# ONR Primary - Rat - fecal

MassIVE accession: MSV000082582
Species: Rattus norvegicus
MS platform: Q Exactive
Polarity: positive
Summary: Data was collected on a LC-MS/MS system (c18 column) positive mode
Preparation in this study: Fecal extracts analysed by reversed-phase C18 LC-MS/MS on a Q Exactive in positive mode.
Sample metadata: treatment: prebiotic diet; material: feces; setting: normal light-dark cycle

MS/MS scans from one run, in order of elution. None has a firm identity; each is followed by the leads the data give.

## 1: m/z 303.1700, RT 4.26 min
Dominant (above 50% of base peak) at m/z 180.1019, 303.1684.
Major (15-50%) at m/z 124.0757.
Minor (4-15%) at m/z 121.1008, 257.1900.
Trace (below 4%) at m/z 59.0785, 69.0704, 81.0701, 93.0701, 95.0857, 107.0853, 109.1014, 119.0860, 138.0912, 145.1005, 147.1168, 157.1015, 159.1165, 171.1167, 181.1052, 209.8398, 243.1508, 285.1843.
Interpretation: Low-mass fragments fit 124.0757 C7H10NO+. Candidate ion formulas, none certain: C17H23N2O3+ 0.46.

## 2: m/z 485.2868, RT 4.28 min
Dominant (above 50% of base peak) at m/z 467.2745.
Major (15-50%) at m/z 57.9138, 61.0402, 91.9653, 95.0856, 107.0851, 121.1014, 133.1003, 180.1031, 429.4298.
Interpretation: Tentative composition C27H42NaO6+. A better scan would help confirm this.

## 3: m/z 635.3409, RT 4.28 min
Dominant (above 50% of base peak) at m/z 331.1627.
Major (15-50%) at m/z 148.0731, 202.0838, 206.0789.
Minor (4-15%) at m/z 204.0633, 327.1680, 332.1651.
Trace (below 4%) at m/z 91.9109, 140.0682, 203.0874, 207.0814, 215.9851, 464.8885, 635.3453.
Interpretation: Candidate ion formulas, none certain: C33H48N4NaO7+ 0.09.

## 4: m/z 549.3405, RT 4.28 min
Dominant (above 50% of base peak) at m/z 300.1828 [C18H24N2O2+•].
Major (15-50%) at m/z 299.1750 [C18H23N2O2+], 549.3401 [C32H45N4O4+ (precursor)].
Minor (4-15%) at m/z 301.1862, 424.2603 [C25H34N3O3+ loss of C7H11NO], 425.2669.
Trace (below 4%) at m/z 227.1543, 241.1687, 271.1443, 285.1571, 499.2549.
Interpretation: Tentative composition C32H45N4O4+. A better scan would help confirm this.

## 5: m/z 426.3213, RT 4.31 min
Dominant (above 50% of base peak) at m/z 355.2633 [C24H35O2+ loss of H9NO3].
Major (15-50%) at m/z 159.1170 [C12H15+], 373.2737 [C24H37O3+ loss of 2 H2O + NH3].
Minor (4-15%) at m/z 81.0701 [C6H9+], 93.0701 [C7H9+], 95.0857 [C7H11+], 105.0700 [C8H9+], 107.0854 [C8H11+], 109.1013 [C8H13+], 119.0857 [C9H11+], 121.1013 [C9H13+], 133.1011 [C10H13+], 135.1169 [C10H15+], 145.1014 [C11H13+], 147.1169 [C11H15+], 157.1015 [C12H13+], 161.1327 [C12H17+], 173.1329 [C13H17+], 175.1484 [C13H19+], 185.1328 [C14H17+], 187.1481 [C14H19+], 199.1483 [C15H19+], 213.1639 [C16H21+], 301.2155, 313.2155 [C21H29O2+ loss of C3H15NO3], 337.2538 [C24H33O+ loss of H11NO4], 356.2674, 374.2780.
Interpretation: Likely Muricholic acid, CC(CCC(=O)O)C1CCC2C3C(O)C(O)C4CC(O)CCC4(C)C3CCC12C (C24H40O5, [M+NH4]+). Likely class: Steroids and steroid derivatives.
Structure candidates for C24H40O5 [M+NH4]+, most likely first: Muricholic acid, CC(CCC(=O)O)C1CCC2C3C(O)C(O)C4CC(O)CCC4(C)C3CCC12C: 72%; CC(CCC(=O)O)C1CCC2C3C(O)CC4CC(O)CCC4(C)C3C(O)CC12C: 5%; none of these: 23%

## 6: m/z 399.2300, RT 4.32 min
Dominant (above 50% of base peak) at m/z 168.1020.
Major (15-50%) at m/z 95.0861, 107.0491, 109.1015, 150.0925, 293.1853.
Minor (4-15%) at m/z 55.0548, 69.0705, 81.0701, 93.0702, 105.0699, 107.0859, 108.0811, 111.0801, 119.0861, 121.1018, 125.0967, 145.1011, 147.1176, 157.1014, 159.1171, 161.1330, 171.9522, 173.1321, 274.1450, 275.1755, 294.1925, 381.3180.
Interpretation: Low-mass fragments fit 173.1321 C13H17+, 159.1171 C12H15+, 157.1014 C12H13+, 125.0967 C8H13O+, 121.1018 C9H13+, 119.0861 C9H11+, 109.1015 C8H13+, 108.0811 C7H10N+, 107.0859 C8H11+, 107.0491 C7H7O+, 95.0861 C7H11+, 93.0702 C7H9+, 81.0701 C6H9+, 69.0705 C5H9+, 55.0548 C4H7+.

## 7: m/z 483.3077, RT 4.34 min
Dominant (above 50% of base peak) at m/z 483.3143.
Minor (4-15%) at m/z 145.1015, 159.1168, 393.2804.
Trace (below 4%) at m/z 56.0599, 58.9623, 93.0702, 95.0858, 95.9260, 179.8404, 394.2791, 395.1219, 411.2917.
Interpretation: Low-mass fragments fit 159.1168 C12H15+, 145.1015 C11H13+, 95.0858 C7H11+, 93.0702 C7H9+.

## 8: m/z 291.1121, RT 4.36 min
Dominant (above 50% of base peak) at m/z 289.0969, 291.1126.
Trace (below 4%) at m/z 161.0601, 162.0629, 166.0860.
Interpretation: Tentative composition C18H15N2O2+. A better scan would help confirm this.

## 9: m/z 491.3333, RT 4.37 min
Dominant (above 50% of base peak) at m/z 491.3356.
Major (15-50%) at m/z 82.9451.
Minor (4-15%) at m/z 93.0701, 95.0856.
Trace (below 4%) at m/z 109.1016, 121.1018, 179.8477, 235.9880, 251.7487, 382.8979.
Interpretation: Tentative composition C27H48NaO6+. This ion alone may not settle the call.

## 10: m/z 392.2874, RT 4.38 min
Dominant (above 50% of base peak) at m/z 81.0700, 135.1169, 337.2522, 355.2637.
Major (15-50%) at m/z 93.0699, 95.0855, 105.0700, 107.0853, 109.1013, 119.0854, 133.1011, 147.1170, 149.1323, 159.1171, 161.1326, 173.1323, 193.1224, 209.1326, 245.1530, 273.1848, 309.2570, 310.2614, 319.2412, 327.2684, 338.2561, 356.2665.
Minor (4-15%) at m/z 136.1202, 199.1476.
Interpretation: [M+H]+ of C24H38O4; probably 12-Ketolithocholic acid, CC(CCC(=O)O)C1CCC2C3CCC4CC(O)CCC4(C)C3CC(=O)C12C or a near isomer. Likely class: Steroids and steroid derivatives. What was isolated is the M+1 isotope of that ion.

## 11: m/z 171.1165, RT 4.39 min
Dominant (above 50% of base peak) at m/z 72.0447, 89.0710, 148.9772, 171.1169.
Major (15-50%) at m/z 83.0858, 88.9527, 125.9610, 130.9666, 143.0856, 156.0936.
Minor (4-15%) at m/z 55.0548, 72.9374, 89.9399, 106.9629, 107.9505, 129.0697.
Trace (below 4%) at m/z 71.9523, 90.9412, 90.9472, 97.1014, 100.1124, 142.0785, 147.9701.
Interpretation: Ion formula C13H15+; adduct and structure open. A better scan would help confirm this. Some main peaks are unassigned, so the spectrum may be mixed.

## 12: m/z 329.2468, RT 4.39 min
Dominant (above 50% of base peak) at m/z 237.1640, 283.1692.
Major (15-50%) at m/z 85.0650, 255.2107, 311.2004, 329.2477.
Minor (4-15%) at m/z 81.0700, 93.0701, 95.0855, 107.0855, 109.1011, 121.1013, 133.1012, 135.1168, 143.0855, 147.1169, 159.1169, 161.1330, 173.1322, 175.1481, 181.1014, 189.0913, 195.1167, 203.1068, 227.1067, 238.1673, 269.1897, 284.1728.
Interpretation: Low-mass fragments fit 173.1322 C13H17+, 161.1330 C12H17+, 159.1169 C12H15+, 147.1169 C11H15+, 143.0855 C11H11+, 135.1168 C10H15+, 133.1012 C10H13+, 121.1013 C9H13+, 109.1011 C8H13+, 107.0855 C8H11+, 95.0855 C7H11+, 93.0701 C7H9+, 85.0650 C5H9O+, 81.0700 C6H9+.

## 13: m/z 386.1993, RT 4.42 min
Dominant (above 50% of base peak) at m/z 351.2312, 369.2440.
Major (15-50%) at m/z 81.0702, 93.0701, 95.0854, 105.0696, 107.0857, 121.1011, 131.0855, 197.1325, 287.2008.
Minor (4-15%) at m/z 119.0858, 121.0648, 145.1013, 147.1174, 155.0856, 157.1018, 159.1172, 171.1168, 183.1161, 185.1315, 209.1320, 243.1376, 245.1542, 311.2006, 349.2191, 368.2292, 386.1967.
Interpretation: Low-mass fragments fit 171.1168 C13H15+, 159.1172 C12H15+, 157.1018 C12H13+, 155.0856 C12H11+, 147.1174 C11H15+, 145.1013 C11H13+, 131.0855 C10H11+, 121.1011 C9H13+, 121.0648 C8H9O+, 119.0858 C9H11+, 107.0857 C8H11+, 105.0696 C8H9+, 95.0854 C7H11+, 93.0701 C7H9+, 81.0702 C6H9+.

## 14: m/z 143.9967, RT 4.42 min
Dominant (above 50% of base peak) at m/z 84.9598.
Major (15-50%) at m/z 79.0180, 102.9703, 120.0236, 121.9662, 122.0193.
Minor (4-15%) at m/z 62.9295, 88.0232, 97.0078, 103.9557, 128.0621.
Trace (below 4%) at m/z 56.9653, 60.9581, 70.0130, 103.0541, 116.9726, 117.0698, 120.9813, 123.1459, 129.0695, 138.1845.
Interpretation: Reads as inorganic or metal-containing ion.

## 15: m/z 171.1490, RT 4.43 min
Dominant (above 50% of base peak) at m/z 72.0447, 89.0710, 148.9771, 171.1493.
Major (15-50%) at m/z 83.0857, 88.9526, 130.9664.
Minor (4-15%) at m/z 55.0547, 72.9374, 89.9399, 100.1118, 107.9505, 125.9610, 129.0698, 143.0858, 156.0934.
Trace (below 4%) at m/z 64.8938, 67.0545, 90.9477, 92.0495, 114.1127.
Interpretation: Ion formula C9H19N2O+; adduct and structure open.

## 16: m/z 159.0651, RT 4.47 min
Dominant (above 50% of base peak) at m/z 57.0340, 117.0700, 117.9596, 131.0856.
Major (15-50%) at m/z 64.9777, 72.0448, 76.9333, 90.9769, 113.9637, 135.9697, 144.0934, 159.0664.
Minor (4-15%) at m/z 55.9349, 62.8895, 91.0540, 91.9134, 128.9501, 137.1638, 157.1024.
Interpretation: Tentative composition C7H11O4+. A better scan would help confirm this.

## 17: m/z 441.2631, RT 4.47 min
Dominant (above 50% of base peak) at m/z 423.2472, 441.2622 [C27H37O5+ (precursor)].
Major (15-50%) at m/z 81.0701 [C6H9+], 97.1013 [C7H13+], 109.1013 [C8H13+].
Minor (4-15%) at m/z 69.0701 [C5H9+], 83.0858 [C6H11+], 93.0699 [C7H9+], 95.0856 [C7H11+], 107.0856 [C8H11+], 119.0853 [C9H11+], 121.1011 [C9H13+], 131.0757, 133.1017 [C10H13+], 135.1166 [C10H15+], 145.1014 [C11H13+], 157.1008 [C12H13+], 159.0812 [C11H11O+], 159.1172 [C12H15+], 169.1019 [C13H13+], 171.1171 [C13H15+], 183.1167 [C14H15+], 185.1326 [C14H17+], 187.1280, 197.1329 [C15H17+], 211.1469, 225.1292, 237.1273 [C17H17O+].
Interpretation: Tentative composition C27H37O5+.

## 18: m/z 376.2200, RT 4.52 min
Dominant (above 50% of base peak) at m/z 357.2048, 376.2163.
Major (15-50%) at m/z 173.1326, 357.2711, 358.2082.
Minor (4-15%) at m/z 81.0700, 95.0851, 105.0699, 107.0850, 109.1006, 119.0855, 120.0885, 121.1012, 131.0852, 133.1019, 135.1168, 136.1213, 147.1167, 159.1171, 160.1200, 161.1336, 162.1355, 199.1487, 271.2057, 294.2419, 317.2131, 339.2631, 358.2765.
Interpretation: Low-mass fragments fit 173.1326 C13H17+, 159.1171 C12H15+, 147.1167 C11H15+, 135.1168 C10H15+, 133.1019 C10H13+, 131.0852 C10H11+, 121.1012 C9H13+, 119.0855 C9H11+, 109.1006 C8H13+, 107.0850 C8H11+, 105.0699 C8H9+, 95.0851 C7H11+, 81.0700 C6H9+.

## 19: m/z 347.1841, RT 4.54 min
Dominant (above 50% of base peak) at m/z 301.1805 [C19H25O3+ loss of CH2O2], 347.1848 [C20H27O5+ (precursor)].
Major (15-50%) at m/z 109.1013 [C8H13+], 180.1021, 283.1689 [C19H23O2+ loss of CH2O2 + H2O].
Minor (4-15%) at m/z 85.0648 [C5H9O+], 91.9104, 93.0700 [C7H9+], 107.0854 [C8H11+], 145.1017 [C11H13+], 146.9093, 157.0666, 161.0596 [C10H9O2+ loss of C10H18O3], 168.0649, 201.0913 [C13H13O2+ loss of C7H14O3], 219.1020 [C13H15O3+ loss of C7H12O2], 229.1269, 255.1728, 329.1765, 329.2116.
Trace (below 4%) at m/z 51.0004.
Interpretation: C20H27O5+; most likely C20H26O5 as [M+H]+. No structure assigned.
